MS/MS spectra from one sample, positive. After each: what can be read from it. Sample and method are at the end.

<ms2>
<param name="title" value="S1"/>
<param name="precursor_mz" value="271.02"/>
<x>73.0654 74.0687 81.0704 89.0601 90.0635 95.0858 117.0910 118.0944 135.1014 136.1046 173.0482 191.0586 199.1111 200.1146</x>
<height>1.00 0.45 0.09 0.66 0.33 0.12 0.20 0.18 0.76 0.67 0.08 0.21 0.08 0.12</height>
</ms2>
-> Unknown. Eluted at 2312 s.

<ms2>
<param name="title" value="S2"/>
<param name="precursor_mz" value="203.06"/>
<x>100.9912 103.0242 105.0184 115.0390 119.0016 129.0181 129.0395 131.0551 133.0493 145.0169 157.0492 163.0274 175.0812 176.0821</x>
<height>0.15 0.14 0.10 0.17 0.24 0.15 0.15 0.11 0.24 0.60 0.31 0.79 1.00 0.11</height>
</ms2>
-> Unknown. Eluted at 2313 s.

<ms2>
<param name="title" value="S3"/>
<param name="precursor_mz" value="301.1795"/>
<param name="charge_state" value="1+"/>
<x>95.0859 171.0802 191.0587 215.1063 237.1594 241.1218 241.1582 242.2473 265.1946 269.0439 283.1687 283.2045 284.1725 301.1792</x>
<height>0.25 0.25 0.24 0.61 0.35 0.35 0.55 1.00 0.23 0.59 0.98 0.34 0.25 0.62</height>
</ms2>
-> Likely calcium adduct ion: CaC11H30N2O3Na+. Eluted at 2314 s.

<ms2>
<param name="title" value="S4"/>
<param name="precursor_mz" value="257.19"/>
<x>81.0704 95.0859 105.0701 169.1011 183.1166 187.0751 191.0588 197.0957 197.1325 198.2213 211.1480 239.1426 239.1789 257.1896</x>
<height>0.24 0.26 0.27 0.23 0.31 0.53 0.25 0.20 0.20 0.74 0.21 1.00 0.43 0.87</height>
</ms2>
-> Low-mass fragments fit 169.1011 C13H13+, 105.0701 C8H9+, 95.0859 C7H11+. Eluted at 2314 s.

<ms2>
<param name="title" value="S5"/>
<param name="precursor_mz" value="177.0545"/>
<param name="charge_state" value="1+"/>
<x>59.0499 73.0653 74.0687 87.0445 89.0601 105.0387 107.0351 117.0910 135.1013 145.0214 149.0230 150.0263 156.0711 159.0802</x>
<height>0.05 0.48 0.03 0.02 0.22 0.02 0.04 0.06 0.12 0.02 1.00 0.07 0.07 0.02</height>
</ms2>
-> Low-mass fragments fit 89.0601 C4H9O2+. Often a marker: 89.0601 (polyethylene glycol unit); isomers are possible. Eluted at 2314 s.

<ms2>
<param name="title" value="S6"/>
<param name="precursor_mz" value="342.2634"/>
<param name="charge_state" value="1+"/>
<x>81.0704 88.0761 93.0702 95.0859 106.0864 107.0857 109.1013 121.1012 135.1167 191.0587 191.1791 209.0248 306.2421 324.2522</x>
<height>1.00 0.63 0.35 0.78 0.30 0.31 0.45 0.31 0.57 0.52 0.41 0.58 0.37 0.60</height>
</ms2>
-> Low-mass fragments fit 135.1167 C10H15+, 121.1012 C9H13+, 109.1013 C8H13+, 107.0857 C8H11+, 106.0864 C4H12NO2+, 95.0859 C7H11+, 93.0702 C7H9+. Eluted at 2315 s.

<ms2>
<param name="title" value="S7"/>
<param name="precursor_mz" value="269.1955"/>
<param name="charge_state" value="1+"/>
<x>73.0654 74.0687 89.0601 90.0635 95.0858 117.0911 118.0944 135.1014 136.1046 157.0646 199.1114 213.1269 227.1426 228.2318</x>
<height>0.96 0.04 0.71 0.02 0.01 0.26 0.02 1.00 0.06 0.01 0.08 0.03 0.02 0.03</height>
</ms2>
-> Possibly a dimer of the ion at 135.1014. Low-mass fragments fit 135.1014 C6H15O3+. Eluted at 2315 s.

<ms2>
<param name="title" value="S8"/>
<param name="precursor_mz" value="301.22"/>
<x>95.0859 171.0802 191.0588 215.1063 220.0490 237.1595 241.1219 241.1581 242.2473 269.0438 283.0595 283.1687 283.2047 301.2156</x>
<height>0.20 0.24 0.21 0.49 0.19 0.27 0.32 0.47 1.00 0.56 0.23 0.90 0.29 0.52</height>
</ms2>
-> Low-mass fragments fit 95.0859 C7H11+. Eluted at 2316 s.

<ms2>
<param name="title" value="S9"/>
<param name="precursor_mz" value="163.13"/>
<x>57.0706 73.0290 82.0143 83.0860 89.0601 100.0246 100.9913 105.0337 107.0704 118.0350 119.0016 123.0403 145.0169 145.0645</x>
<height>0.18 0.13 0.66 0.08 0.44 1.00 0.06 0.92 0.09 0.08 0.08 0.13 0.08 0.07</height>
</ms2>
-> Low-mass fragments fit 89.0601 C4H9O2+. Often a marker: 89.0601 (polyethylene glycol unit); isomers are possible. Eluted at 2316 s.

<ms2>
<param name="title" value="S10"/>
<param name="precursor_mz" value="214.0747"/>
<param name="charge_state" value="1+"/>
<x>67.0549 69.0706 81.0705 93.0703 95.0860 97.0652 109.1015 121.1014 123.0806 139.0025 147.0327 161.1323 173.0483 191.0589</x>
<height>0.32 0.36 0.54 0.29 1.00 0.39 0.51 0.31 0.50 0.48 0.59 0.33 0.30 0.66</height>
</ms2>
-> Low-mass fragments fit 123.0806 C8H11O+, 109.1015 C8H13+. Eluted at 2317 s.

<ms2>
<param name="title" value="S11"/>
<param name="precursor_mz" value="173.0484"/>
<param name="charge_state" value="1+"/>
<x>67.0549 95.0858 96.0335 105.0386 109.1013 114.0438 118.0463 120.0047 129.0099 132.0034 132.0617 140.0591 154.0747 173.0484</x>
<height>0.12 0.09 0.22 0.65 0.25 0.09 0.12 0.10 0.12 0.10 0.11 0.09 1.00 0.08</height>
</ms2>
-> Unassigned. Eluted at 2318 s.

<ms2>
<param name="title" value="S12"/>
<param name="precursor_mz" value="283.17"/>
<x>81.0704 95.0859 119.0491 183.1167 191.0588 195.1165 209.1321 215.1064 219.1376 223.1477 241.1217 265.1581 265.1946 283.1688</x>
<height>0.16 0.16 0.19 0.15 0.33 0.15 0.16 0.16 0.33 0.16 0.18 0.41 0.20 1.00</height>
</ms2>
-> Low-mass fragments fit 95.0859 C7H11+. Eluted at 2318 s.

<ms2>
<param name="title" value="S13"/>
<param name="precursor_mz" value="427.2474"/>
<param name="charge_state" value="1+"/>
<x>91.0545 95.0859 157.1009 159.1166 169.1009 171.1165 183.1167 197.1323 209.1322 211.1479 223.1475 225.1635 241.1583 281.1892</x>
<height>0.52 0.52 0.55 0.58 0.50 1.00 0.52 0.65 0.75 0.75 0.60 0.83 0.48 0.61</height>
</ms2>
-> Low-mass fragments fit 171.1165 C13H15+, 169.1009 C13H13+, 159.1166 C12H15+, 157.1009 C12H13+, 95.0859 C7H11+, 91.0545 C7H7+. Often a marker: 91.0545 (benzyl or tropylium); isomers are possible. Eluted at 2320 s.

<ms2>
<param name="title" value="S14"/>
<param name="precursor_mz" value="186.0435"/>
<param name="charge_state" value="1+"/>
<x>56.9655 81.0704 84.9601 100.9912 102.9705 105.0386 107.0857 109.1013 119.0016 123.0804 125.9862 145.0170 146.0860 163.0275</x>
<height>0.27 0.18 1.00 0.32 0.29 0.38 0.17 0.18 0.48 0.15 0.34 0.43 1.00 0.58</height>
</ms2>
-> Low-mass fragments fit 123.0804 C8H11O+, 107.0857 C8H11+. Eluted at 2321 s.

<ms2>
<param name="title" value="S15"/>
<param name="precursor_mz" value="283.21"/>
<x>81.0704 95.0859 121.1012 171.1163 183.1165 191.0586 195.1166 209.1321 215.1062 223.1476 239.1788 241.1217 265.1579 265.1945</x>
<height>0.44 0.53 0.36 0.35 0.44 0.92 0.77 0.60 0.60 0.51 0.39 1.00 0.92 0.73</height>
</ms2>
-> Low-mass fragments fit 121.1012 C9H13+, 95.0859 C7H11+. Eluted at 2327 s.

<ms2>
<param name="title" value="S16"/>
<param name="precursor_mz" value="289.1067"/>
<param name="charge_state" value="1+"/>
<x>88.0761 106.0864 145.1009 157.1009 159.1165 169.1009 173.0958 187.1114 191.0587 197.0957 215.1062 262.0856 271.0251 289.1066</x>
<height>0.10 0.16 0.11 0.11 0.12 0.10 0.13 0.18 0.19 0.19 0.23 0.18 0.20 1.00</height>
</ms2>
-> Low-mass fragments fit 169.1009 C13H13+, 159.1165 C12H15+, 157.1009 C12H13+, 145.1009 C11H13+, 106.0864 C4H12NO2+, 88.0761 C4H10NO+. Eluted at 2328 s.

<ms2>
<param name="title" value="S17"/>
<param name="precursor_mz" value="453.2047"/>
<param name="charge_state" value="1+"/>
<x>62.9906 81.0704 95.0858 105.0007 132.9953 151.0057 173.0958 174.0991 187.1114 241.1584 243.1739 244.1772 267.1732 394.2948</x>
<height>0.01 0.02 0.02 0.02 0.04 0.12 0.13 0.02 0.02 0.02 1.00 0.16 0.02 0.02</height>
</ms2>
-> Unassigned. Eluted at 2329 s.

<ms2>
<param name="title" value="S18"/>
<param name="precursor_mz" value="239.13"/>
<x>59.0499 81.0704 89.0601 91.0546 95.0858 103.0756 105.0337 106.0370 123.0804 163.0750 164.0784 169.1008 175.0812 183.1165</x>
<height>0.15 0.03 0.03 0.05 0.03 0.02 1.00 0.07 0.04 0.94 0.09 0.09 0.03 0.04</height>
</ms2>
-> Low-mass fragments fit 169.1008 C13H13+. Eluted at 2329 s.

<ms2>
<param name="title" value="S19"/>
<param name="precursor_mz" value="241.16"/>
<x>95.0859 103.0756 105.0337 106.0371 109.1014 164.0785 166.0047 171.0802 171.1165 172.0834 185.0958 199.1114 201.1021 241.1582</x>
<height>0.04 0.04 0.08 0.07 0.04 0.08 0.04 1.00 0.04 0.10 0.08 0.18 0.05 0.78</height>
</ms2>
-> No confident match or formula. Eluted at 2330 s.

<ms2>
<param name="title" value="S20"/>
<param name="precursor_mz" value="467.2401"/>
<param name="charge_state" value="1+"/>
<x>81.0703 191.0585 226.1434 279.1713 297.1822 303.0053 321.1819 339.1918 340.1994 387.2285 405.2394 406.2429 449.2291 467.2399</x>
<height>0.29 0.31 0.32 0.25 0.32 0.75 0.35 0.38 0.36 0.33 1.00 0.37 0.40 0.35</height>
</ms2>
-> No annotation. Eluted at 2331 s.

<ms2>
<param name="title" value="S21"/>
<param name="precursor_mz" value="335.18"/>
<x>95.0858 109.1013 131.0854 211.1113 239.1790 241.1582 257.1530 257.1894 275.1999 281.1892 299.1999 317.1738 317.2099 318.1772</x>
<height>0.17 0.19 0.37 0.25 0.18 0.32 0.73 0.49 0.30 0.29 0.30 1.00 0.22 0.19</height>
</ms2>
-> Low-mass fragments fit 131.0854 C10H11+, 109.1013 C8H13+, 95.0858 C7H11+. Eluted at 2331 s.

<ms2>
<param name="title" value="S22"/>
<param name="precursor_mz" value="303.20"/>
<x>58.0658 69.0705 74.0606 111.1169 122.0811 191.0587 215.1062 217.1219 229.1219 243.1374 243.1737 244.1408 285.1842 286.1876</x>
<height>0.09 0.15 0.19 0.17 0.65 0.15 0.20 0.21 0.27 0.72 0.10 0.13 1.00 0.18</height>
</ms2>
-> Low-mass fragments fit 122.0811 C4H12NO3+, 111.1169 C8H15+. Eluted at 2334 s.

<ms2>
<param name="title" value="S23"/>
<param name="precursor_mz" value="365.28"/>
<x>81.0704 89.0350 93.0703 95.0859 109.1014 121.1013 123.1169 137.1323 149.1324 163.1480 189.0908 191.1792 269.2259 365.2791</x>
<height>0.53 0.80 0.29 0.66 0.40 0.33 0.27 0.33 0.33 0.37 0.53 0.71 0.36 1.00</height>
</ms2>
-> Low-mass fragments fit 163.1480 C12H19+, 149.1324 C11H17+, 137.1323 C10H17+, 123.1169 C9H15+, 121.1013 C9H13+, 109.1014 C8H13+. Eluted at 2335 s.

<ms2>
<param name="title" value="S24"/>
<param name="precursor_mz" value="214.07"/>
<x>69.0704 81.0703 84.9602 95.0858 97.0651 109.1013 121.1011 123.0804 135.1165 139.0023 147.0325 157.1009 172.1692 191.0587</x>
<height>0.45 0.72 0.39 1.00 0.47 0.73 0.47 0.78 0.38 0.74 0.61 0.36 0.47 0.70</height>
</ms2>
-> Low-mass fragments fit 97.0651 C6H9O+. Eluted at 2338 s.

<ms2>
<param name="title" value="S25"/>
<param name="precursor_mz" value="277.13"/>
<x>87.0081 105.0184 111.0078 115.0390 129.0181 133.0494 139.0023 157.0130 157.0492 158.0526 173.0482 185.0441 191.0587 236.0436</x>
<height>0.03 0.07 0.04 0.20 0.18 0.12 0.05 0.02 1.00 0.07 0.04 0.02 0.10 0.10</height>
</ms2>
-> Low-mass fragments fit 133.0494 C5H9O4+, 129.0181 C5H5O4+, 115.0390 C5H7O3+, 105.0184 C3H5O4+. Eluted at 2341 s.

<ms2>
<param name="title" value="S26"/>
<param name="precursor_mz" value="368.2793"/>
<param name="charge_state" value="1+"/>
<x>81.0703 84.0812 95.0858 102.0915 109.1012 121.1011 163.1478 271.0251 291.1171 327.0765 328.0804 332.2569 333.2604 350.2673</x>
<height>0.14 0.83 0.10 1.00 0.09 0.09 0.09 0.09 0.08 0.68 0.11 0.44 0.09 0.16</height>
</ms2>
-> Low-mass fragments fit 163.1478 C12H19+, 121.1011 C9H13+, 109.1012 C8H13+, 102.0915 C5H12NO+, 95.0858 C7H11+. Eluted at 2341 s.

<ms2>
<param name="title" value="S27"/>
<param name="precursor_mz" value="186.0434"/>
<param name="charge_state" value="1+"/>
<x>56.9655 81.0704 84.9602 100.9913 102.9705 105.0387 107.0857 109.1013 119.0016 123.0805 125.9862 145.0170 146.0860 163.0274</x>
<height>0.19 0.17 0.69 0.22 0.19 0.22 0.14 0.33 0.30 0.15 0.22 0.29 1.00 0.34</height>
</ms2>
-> Low-mass fragments fit 123.0805 C8H11O+, 107.0857 C8H11+. Eluted at 2342 s.

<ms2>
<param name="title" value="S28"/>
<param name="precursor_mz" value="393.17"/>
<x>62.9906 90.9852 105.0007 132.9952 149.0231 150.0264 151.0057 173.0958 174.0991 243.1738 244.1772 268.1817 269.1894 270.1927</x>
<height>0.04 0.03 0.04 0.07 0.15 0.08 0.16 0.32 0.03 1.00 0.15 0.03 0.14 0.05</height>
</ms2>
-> No annotation. Eluted at 2343 s.

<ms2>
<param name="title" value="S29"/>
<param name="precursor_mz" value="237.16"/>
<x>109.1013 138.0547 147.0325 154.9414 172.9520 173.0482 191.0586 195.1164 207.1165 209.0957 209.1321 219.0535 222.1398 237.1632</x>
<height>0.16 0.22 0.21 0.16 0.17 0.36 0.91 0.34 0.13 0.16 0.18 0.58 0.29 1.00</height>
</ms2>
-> Low-mass fragments fit 138.0547 C7H8NO2+, 109.1013 C8H13+. Eluted at 2343 s.

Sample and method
Source: Aspergillus wentii
Mass spectrometer: Q Exactive
Dataset: FAC-MS A terreus
MassIVE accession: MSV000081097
